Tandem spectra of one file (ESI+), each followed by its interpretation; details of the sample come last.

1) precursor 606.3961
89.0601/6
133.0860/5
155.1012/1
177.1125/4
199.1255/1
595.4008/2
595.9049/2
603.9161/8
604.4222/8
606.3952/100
By mass alone: 133.0860 C6H13O3+, 89.0601 C4H9O2+. Retention 7.5 min.

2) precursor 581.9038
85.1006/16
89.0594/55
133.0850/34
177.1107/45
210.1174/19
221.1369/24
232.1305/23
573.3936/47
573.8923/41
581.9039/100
By mass alone: 89.0594 C4H9O2+, 85.1006 C6H13+. Retention 7.5 min.

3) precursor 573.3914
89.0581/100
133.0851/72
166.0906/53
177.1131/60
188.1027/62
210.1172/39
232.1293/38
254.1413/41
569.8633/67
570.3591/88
Unassigned. Retention 7.5 min.

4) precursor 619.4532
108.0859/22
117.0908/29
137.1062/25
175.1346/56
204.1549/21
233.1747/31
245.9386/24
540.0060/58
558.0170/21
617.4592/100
By mass alone: 117.0908 C6H13O2+. Retention 7.5 min.

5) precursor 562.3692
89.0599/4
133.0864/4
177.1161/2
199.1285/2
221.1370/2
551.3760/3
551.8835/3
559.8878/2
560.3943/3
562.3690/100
By mass alone: 133.0864 C6H13O3+, 89.0599 C4H9O2+. Retention 7.5 min.

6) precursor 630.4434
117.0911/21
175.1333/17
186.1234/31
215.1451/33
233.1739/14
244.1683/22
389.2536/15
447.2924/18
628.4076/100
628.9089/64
By mass alone: 117.0911 C6H13O2+. Retention 7.5 min.

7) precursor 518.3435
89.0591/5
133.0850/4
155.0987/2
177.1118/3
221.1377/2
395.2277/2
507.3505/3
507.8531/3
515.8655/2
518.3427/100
By mass alone: 89.0591 C4H9O2+. Retention 7.5 min.

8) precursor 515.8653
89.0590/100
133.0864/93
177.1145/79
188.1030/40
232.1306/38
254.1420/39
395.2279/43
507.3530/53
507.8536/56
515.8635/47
By mass alone: 133.0864 C6H13O3+, 89.0590 C4H9O2+. Retention 7.5 min.

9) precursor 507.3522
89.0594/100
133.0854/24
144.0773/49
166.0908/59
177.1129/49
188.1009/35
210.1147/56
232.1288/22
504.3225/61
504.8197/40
By mass alone: 89.0594 C4H9O2+. Retention 7.5 min.

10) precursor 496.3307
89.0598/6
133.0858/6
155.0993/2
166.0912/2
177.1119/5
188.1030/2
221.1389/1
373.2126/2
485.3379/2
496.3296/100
By mass alone: 133.0858 C6H13O3+, 89.0598 C4H9O2+. Retention 7.5 min.

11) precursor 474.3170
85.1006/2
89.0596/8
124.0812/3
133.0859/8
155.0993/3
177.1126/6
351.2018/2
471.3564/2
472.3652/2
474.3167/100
By mass alone: 133.0859 C6H13O3+, 89.0596 C4H9O2+, 85.1006 C6H13+. Retention 7.5 min.

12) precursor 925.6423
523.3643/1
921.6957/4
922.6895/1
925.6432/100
Ion formula probably C46H94NaO16+. Another ion of the same compound would help confirm this. Retention 7.5 min.

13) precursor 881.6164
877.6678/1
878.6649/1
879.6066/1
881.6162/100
Ion formula probably C44H90NaO15+. Another ion of the same compound would help confirm this. Retention 7.6 min.

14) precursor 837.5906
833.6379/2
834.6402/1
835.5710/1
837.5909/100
Ion formula probably C42H86NaO14+. Another ion of the same compound would help confirm this. Retention 7.6 min.

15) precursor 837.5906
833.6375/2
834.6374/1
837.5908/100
Ion formula probably C42H86NaO14+. Another ion of the same compound would help confirm this. Retention 7.6 min.

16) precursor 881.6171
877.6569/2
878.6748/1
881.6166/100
Ion formula probably C44H90NaO15+. Another ion of the same compound would help confirm this. Retention 7.6 min.

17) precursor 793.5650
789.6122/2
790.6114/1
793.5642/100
Ion formula probably C40H82NaO13+. Another ion of the same compound would help confirm this. Retention 7.6 min.

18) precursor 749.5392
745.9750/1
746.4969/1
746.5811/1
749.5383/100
Ion formula probably C38H78NaO12+. Another ion of the same compound would help confirm this. Retention 7.6 min.

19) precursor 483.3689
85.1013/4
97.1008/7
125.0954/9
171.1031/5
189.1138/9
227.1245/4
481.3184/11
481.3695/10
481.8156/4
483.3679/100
Ion formula probably C28H51O6+. A better scan would help confirm this. Retention 7.6 min.

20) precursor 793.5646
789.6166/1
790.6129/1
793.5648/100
Ion formula probably C40H82NaO13+. Another ion of the same compound would help confirm this. Retention 7.6 min.

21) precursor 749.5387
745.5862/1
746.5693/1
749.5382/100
Ion formula probably C38H78NaO12+. Another ion of the same compound would help confirm this. Retention 7.6 min.

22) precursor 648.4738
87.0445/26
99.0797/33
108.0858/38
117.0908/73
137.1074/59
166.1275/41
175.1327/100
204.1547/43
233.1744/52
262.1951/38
By mass alone: 137.1074 C8H13N2+, 117.0908 C6H13O2+, 87.0445 C4H7O2+. Retention 7.6 min.

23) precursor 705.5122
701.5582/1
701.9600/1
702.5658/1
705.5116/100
Ion formula probably C36H74NaO11+. Another ion of the same compound would help confirm this. Retention 7.7 min.

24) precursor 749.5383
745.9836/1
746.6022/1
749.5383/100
Ion formula probably C38H78NaO12+. Another ion of the same compound would help confirm this. Retention 7.7 min.

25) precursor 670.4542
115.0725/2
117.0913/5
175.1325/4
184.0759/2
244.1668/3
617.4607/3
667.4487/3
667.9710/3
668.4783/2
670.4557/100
By mass alone: 117.0913 C6H13O2+. Retention 7.7 min.

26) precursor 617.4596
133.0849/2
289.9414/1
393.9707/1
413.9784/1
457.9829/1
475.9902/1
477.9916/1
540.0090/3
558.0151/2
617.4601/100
Ion formula probably C32H66NaO9+. Another ion of the same compound would help confirm this. Retention 7.7 min.

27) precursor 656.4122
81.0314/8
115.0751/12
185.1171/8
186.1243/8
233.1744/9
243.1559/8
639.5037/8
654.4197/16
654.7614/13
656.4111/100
By mass alone: 115.0751 C6H11O2+. Retention 7.7 min.

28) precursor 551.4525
89.0593/85
133.0870/66
177.1122/49
221.1376/22
313.3108/27 C20H41O2+
327.1994/43 C14H31O8+
328.2095/13
357.3394/30
549.3749/63
551.4495/100 C30H63O8+ (precursor)
Likely formula C30H62O8 ([M+H]+, ion C30H63O8+). A better scan would help confirm this. (p = 0.87). Retention 7.7 min.
Ranked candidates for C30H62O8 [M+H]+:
  28% CCCCCCCCCCCCCCCCOCCOCCOCCOCCOCCOCCOCCO
  72% other

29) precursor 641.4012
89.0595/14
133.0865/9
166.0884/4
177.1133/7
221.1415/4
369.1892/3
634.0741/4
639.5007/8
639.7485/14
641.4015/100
Ion formula probably C36H58NaO8+. A better scan would help confirm this. Retention 7.7 min.

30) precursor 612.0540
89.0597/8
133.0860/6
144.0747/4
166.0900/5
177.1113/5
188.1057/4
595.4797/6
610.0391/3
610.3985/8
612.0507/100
By mass alone: 133.0860 C6H13O3+, 89.0597 C4H9O2+. Retention 7.8 min.
